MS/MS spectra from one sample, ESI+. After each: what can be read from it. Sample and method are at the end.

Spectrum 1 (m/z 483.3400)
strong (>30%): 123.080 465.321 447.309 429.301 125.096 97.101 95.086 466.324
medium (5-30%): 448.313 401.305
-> Fragments with one fitting formula: 97.101 C7H13+, 95.086 C7H11+. RT = 4.0 min

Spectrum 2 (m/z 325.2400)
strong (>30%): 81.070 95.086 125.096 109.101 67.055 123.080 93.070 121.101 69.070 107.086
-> Best ion formula, uncertain: C19H33O4+. Estimated probability 0.72. RT = 4.0 min.
Peak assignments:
  m/z 67.055 C5H7+
  m/z 69.070 C5H9+
  m/z 81.070 C6H9+
  m/z 93.070 C7H9+
  m/z 95.086 C7H11+
  m/z 107.086 C8H11+
  m/z 109.101 C8H13+
  m/z 121.101 C9H13+
  m/z 123.080 C8H11O+
  m/z 125.096 C8H13O+

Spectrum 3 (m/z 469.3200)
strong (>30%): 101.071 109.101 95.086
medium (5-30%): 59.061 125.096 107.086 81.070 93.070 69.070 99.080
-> Best ion formula, uncertain: C23H49O7S+. A better scan would help confirm this. Estimated probability 0.66. RT = 4.0 min.
Peak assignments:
  m/z 69.070 C5H9+
  m/z 81.070 C6H9+
  m/z 93.070 C7H9+
  m/z 95.086 C7H11+
  m/z 99.080 C6H11O+
  m/z 107.086 C8H11+
  m/z 109.101 C8H13+
  m/z 125.096 C8H13O+
Ranked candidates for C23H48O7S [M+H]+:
  OCCOCCOCCOCCOCCOCCOCCCCCCCCCCCS, p=30%
  CCCCCCCCCCC(S)OCCOCCOCCOCCOCCOCCO, p=3%
  other, p=67%

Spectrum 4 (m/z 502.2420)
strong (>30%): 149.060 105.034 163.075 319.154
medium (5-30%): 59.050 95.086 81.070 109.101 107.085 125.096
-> Candidate ion formulas, none certain: C27H36NO8+, score 0.17. Fragments with one fitting formula: 109.101 C8H13+, 107.085 C8H11+, 95.086 C7H11+, 81.070 C6H9+, 59.050 C3H7O+. RT = 4.0 min

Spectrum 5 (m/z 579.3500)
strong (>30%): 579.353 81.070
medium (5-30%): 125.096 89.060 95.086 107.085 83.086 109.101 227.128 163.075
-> Best ion formula, uncertain: C30H52NaO9+. Another ion of the same compound would help confirm this. Estimated probability 0.78. RT = 4.0 min.
Peak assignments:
  m/z 81.070 C6H9+
  m/z 83.086 C6H11+
  m/z 89.060 C4H9O2+
  m/z 95.086 C7H11+
  m/z 107.085 C8H11+
  m/z 109.101 C8H13+
  m/z 125.096 C8H13O+
  m/z 163.075 C10H11O2+
  m/z 227.128 C12H19O4+
  m/z 579.353 precursor

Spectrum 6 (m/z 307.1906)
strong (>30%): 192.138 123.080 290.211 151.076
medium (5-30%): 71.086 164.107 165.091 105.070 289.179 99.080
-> Ion formula C18H27O4+; adduct and structure open. A better scan would help confirm this. Estimated probability 0.97. RT = 4.0 min.
Peak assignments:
  m/z 71.086 C5H11+
  m/z 99.080 C6H11O+
  m/z 105.070 C8H9+
  m/z 123.080 C8H11O+
  m/z 151.076 C9H11O2+
  m/z 165.091 C10H13O2+
  m/z 289.179 C18H25O3+ (loss of H2O)

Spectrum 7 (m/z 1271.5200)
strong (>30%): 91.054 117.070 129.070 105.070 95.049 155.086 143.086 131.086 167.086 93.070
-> Fragments with one fitting formula: 155.086 C12H11+, 143.086 C11H11+, 131.086 C10H11+, 129.070 C10H9+, 117.070 C9H9+, 105.070 C8H9+, 93.070 C7H9+, 91.054 C7H7+. Often a marker: 91.054 (benzyl or tropylium); isomers are possible. RT = 4.0 min

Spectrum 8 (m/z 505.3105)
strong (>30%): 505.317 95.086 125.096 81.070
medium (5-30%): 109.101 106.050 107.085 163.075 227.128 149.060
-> Best ion formula, uncertain: C24H50KO8+. Another ion of the same compound would help confirm this. Estimated probability 0.67. RT = 4.0 min.
Peak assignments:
  m/z 81.070 C6H9+
  m/z 95.086 C7H11+
  m/z 107.085 C8H11+
  m/z 109.101 C8H13+
  m/z 125.096 C8H13O+
  m/z 149.060 C9H9O2+
  m/z 163.075 C10H11O2+
  m/z 227.128 C12H19O4+
  m/z 505.317 precursor

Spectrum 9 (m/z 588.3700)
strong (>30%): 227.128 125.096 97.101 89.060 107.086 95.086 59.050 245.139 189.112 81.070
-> Ion C30H54NO10+, likely [M+NH4]+ of C30H50O10; structure open. Estimated probability 0.85. RT = 4.0 min.
Peak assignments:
  m/z 59.050 C3H7O+
  m/z 81.070 C6H9+
  m/z 89.060 C4H9O2+
  m/z 95.086 C7H11+
  m/z 97.101 C7H13+
  m/z 107.086 C8H11+
  m/z 125.096 C8H13O+
  m/z 189.112 C9H17O4+
  m/z 227.128 C12H19O4+
  m/z 245.139 C12H21O5+

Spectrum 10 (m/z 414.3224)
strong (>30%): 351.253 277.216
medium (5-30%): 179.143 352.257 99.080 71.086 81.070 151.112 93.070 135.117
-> Ion C23H44NO5+, likely [M+NH4]+ of C23H40O5; structure open. A better scan would help confirm this. Estimated probability 0.79. RT = 4.0 min.
Peak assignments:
  m/z 71.086 C5H11+
  m/z 81.070 C6H9+
  m/z 93.070 C7H9+
  m/z 99.080 C6H11O+
  m/z 135.117 C10H15+
  m/z 151.112 C10H15O+
  m/z 179.143 C12H19O+
  m/z 351.253 C21H35O4+ (loss of C2H9NO)

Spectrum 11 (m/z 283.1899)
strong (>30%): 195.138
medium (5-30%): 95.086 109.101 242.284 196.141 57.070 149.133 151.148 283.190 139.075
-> Ion C16H27O4+, likely [M+H]+ of C16H26O4; structure open. Estimated probability 0.87. RT = 4.0 min.
Peak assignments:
  m/z 57.070 C4H9+
  m/z 95.086 C7H11+
  m/z 109.101 C8H13+
  m/z 139.075 C8H11O2+
  m/z 149.133 C11H17+
  m/z 151.148 C11H19+
  m/z 195.138 C12H19O2+ (loss of C4H8O2)
  m/z 283.190 precursor

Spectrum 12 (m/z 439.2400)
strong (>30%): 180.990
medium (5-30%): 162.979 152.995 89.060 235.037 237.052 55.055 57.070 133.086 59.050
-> Fragments with one fitting formula: 89.060 C4H9O2+, 59.050 C3H7O+, 57.070 C4H9+, 55.055 C4H7+. RT = 4.0 min

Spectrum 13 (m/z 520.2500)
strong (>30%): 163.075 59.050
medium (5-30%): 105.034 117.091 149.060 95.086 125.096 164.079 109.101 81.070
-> Ion C27H38NO9+, likely [M+NH4]+ of C27H34O9; structure open. A better scan would help confirm this. Estimated probability 0.78. RT = 4.0 min.
Peak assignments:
  m/z 59.050 C3H7O+
  m/z 81.070 C6H9+
  m/z 95.086 C7H11+
  m/z 105.034 C7H5O+
  m/z 109.101 C8H13+
  m/z 117.091 C6H13O2+
  m/z 125.096 C8H13O+
  m/z 149.060 C9H9O2+
  m/z 163.075 C10H11O2+

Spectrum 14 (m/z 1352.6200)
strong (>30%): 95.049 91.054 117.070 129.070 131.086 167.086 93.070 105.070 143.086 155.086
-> Fragments with one fitting formula: 155.086 C12H11+, 143.086 C11H11+, 131.086 C10H11+, 129.070 C10H9+, 117.070 C9H9+, 105.070 C8H9+, 93.070 C7H9+, 91.054 C7H7+. Often a marker: 91.054 (benzyl or tropylium); isomers are possible. RT = 4.0 min

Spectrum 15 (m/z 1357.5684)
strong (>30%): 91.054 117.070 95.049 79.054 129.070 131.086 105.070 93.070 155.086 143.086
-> Fragments with one fitting formula: 155.086 C12H11+, 143.086 C11H11+, 131.086 C10H11+, 129.070 C10H9+, 117.070 C9H9+, 105.070 C8H9+, 93.070 C7H9+, 91.054 C7H7+, 79.054 C6H7+. Often a marker: 91.054 (benzyl or tropylium); isomers are possible. RT = 4.0 min

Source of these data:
Organism: Homo sapiens
Mass spectrometer: Q Exactive
This injection: method: C18 reverse phase, positive ESI, Q Exactive; time: day 3; material: oral cavity swab; extract: ethanol-water (9:1)
MassIVE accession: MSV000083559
